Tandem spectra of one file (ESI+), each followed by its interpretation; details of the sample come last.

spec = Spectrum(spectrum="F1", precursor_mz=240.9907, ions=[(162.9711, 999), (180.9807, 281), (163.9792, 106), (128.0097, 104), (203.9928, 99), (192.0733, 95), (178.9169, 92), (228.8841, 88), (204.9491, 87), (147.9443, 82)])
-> Reads as inorganic or metal-containing ion. This scan alone may not settle the call. Estimated probability 0.73. Retention 1.0 min.

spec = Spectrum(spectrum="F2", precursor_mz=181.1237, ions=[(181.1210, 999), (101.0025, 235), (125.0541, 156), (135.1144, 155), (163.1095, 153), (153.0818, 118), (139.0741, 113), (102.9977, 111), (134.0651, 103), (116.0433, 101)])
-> Ion formula probably C11H17O2+. Retention 3.3 min.

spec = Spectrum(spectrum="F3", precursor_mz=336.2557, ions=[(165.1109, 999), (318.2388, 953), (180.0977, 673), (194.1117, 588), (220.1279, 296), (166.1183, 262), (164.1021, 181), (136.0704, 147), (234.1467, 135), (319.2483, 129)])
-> Ion formula probably C20H34NO3+. This scan alone may not settle the call. Retention 5.5 min.

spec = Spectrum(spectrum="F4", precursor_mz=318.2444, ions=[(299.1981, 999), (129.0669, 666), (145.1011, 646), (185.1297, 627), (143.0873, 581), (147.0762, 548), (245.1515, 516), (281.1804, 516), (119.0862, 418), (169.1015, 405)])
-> Ion formula probably C20H32NO2+. Retention 5.5 min.

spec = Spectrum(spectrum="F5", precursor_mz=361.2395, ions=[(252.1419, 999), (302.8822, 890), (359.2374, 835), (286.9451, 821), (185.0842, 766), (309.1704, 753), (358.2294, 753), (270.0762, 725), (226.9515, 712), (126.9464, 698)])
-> Ion formula probably C22H33O4+. This scan alone may not settle the call. Retention 5.9 min.

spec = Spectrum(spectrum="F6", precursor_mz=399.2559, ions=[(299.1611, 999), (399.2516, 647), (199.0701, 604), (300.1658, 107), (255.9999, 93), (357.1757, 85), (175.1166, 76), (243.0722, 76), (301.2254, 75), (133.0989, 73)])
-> [M+H]+ of C18H39O7P; best candidate, uncertain: Tri(butoxyethyl)phosphate, CCCCOCCOP(=O)(OCCOCCCC)OCCOCCCC. Estimated probability 0.58. Retention 6.0 min.
Possible structures for C18H39O7P [M+H]+ (probability): Tri(butoxyethyl)phosphate, CCCCOCCOP(=O)(OCCOCCCC)OCCOCCCC, p=0.58; other, p=0.42
Fragment ions: m/z 299.1611 C12H28O6P+; m/z 399.2516 C18H40O7P+ (precursor)

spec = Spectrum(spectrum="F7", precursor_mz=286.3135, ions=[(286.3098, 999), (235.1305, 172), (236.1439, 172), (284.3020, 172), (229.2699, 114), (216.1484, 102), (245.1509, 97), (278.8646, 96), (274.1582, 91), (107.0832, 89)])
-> Ion formula probably C18H40NO+. This scan alone may not settle the call. Retention 7.0 min.

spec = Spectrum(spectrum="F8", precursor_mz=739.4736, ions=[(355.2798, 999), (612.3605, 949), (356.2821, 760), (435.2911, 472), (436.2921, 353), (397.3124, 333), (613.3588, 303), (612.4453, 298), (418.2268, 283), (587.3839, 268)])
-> Ion formula probably C41H63N4O8+. This scan alone may not settle the call. Estimated probability 0.65. Retention 7.1 min.
Possible structures for C41H62N4O8 [M+H]+ (probability): Tiahuramide B, C=CCCCC1OC(=O)C(C(C)CC)N(C)C(=O)C2CCCN2C(=O)C(Cc2ccccc2)OC(=O)C(C(C)C)N(C)C(=O)C(C(C)C)NC(=O)C1C, p=0.12; Antanapeptin B, C=CCCCC1OC(=O)C(C(C)CC)N(C)C(=O)C2CCCN2C(=O)C(C(C)C)OC(=O)C(Cc2ccccc2)N(C)C(=O)C(C(C)C)NC(=O)C1C, p=0.04; other, p=0.84
Fragment ions: m/z 355.2798 C21H39O4+; m/z 612.3605 C34H50N3O7+

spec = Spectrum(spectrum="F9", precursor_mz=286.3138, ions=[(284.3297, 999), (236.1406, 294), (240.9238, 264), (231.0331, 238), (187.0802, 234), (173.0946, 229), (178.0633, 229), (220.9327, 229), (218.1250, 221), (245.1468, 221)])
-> Ion formula probably C18H40NO+. This scan alone may not settle the call. Retention 7.5 min.

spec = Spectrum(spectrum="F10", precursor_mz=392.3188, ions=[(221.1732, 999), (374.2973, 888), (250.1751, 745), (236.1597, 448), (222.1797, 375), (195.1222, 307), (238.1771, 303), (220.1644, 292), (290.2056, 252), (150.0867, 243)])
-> Ion formula probably C24H42NO3+. This scan alone may not settle the call. Retention 7.6 min.

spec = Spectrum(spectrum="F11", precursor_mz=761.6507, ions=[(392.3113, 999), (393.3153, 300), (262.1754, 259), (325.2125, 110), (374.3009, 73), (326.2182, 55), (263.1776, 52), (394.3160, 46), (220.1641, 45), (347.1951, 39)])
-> Ion formula probably C44H86N2NaO6+. Estimated probability 0.83. Retention 7.7 min.
Fragment ions: m/z 262.1754 C14H25NNaO2+

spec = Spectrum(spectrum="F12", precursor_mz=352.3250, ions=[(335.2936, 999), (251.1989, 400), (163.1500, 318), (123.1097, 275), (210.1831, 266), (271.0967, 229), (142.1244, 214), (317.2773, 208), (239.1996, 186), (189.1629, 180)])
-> Ion formula probably C22H42NO2+. This scan alone may not settle the call. Much of the strong signal is not assigned to this ion. Retention 7.8 min.

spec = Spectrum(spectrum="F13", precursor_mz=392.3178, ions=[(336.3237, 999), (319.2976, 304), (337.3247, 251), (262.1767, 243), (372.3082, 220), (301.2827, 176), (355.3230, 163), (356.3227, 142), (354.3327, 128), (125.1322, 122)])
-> Ion formula probably C24H42NO3+. Estimated probability 0.62. Retention 8.1 min.
Fragment ions: m/z 125.1322 C9H17+; m/z 319.2976 C22H39O+ loss of C2H3NO2; m/z 336.3237 C22H42NO+ loss of C2O2

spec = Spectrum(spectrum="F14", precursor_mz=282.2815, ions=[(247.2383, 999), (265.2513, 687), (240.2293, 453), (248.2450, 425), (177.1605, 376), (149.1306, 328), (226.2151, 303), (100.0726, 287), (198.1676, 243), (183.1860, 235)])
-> Ion formula probably C18H36NO+. Retention 8.1 min.

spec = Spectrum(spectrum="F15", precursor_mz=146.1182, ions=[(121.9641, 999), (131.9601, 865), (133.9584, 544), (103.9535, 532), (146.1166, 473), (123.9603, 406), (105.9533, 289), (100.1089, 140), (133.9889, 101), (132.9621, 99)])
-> Reads as inorganic or metal-containing ion. Estimated probability 0.80. Retention 8.6 min.

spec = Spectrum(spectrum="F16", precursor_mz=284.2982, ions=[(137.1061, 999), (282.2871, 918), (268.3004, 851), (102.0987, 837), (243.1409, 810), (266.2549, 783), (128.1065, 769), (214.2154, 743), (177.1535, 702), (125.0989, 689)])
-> Ion formula probably C18H38NO+. This scan alone may not settle the call. Retention 9.1 min.

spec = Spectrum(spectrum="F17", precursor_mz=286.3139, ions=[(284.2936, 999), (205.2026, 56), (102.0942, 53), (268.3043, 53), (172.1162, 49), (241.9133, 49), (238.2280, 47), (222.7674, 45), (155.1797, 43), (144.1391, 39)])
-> Ion formula probably C18H40NO+. This scan alone may not settle the call. Retention 9.2 min.

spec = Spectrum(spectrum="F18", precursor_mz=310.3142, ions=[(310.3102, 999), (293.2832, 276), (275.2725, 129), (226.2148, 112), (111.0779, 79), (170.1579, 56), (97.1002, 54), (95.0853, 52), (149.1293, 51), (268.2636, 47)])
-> Ion formula probably C20H40NO+. This scan alone may not settle the call. Estimated probability 0.83. Retention 9.3 min.
Fragment ions: m/z 95.0853 C7H11+; m/z 97.1002 C7H13+; m/z 226.2148 C14H28NO+ loss of C6H12; m/z 268.2636 C17H34NO+ loss of C3H6; m/z 275.2725 C20H35+ loss of H2O + NH3; m/z 293.2832 C20H37O+ loss of NH3; m/z 310.3102 C20H40NO+ (precursor)

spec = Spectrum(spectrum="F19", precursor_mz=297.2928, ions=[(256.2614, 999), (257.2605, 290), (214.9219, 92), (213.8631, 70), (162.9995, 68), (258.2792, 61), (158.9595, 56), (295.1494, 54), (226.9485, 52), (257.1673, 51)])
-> Ion formula probably C18H37N2O+. This scan alone may not settle the call. Estimated probability 0.68. Retention 9.5 min.
Fragment ions: m/z 256.2614 C16H34NO+ loss of C2H3N; m/z 257.2605 C15H33N2O+ loss of C3H4; m/z 258.2792 C16H36NO+ loss of C2HN

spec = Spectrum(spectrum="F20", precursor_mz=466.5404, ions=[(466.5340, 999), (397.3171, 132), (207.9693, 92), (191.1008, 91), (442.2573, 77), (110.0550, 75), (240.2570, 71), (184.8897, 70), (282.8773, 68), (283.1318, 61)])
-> Ion formula probably C32H68N+. This scan alone may not settle the call. Retention 9.5 min.

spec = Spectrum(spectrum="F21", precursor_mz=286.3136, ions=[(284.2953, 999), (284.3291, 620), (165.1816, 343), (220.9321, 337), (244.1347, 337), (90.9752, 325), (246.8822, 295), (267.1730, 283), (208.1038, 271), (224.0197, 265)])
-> Ion formula probably C18H40NO+. This scan alone may not settle the call. Retention 9.6 min.

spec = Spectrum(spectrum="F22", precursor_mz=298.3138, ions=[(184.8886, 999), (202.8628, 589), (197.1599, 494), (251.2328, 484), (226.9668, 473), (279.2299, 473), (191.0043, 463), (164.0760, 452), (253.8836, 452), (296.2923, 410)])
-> Ion formula probably C19H40NO+. This scan alone may not settle the call. Retention 10.0 min.

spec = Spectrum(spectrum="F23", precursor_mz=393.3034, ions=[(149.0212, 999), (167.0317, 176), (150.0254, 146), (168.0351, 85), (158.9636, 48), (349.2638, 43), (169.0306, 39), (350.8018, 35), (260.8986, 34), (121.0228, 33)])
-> Ion formula probably C24H41O4+. This scan alone may not settle the call. Much of the strong signal is not assigned to this ion. Retention 10.2 min.

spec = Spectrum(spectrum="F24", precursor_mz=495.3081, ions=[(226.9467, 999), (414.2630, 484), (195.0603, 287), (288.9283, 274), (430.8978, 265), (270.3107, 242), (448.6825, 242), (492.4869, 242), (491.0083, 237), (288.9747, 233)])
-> Ion formula probably C29H44NaO5+. This ion alone may not settle the call. Retention 10.2 min.

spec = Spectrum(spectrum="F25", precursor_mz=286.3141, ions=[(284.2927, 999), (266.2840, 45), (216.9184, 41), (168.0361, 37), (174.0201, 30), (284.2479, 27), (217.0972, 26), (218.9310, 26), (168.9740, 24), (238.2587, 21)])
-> Ion formula probably C18H40NO+. This scan alone may not settle the call. Retention 10.3 min.

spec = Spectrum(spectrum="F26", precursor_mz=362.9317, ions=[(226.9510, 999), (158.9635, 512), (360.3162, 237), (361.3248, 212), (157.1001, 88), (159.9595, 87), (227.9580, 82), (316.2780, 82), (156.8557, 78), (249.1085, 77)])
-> Reads as inorganic or metal-containing ion. This scan alone may not settle the call. Estimated probability 0.70. Retention 10.4 min.

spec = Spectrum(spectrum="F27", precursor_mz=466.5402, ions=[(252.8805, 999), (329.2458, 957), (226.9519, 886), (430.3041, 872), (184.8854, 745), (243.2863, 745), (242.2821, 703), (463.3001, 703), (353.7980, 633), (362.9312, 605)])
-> Ion formula probably C32H68N+. This scan alone may not settle the call. Retention 10.6 min.

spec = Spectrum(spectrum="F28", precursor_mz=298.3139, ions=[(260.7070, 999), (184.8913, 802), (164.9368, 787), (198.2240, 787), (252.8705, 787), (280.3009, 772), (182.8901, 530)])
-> Ion formula probably C19H40NO+. This scan alone may not settle the call. Retention 10.6 min.

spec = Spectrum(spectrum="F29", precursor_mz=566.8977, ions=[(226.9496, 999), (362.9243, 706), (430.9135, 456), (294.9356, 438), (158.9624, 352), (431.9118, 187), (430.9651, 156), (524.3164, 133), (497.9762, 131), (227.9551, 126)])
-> Reads as inorganic or metal-containing ion. This scan alone may not settle the call. Estimated probability 0.69. Retention 10.7 min.

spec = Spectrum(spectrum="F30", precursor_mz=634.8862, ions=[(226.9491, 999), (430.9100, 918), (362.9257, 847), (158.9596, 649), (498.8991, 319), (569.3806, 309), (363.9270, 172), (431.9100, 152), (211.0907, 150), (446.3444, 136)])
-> Reads as inorganic or metal-containing ion. This scan alone may not settle the call. Estimated probability 0.78. Retention 11.0 min.

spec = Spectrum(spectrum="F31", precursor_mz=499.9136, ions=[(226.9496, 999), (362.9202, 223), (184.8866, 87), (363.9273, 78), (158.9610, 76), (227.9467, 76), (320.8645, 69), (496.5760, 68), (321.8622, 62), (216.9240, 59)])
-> Reads as inorganic or metal-containing ion. This scan alone may not settle the call. Estimated probability 0.58. Retention 11.1 min.

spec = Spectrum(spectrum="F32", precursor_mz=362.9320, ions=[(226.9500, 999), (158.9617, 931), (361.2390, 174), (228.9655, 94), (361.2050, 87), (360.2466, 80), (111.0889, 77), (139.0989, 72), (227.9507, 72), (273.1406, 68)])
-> Reads as inorganic or metal-containing ion. Estimated probability 0.80. Retention 11.2 min.

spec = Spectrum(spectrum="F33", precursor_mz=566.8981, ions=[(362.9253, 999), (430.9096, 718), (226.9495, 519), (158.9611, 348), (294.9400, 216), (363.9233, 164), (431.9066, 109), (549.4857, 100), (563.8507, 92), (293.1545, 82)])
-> Reads as inorganic or metal-containing ion. Estimated probability 0.80. Retention 11.2 min.

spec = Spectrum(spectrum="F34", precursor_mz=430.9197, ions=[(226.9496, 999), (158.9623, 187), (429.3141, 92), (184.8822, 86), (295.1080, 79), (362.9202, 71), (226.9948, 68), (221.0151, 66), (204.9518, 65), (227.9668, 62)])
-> Reads as inorganic or metal-containing ion. This scan alone may not settle the call. Estimated probability 0.52. Retention 11.2 min.

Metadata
Organism or sample type: Cyanobacteria
Acquired on: maXis
Preparation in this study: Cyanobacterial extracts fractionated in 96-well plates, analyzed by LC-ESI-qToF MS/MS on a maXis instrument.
Sample: method: LC-ESI-qToF MS/MS, maXis
Data set: Cyanobacteria
MassIVE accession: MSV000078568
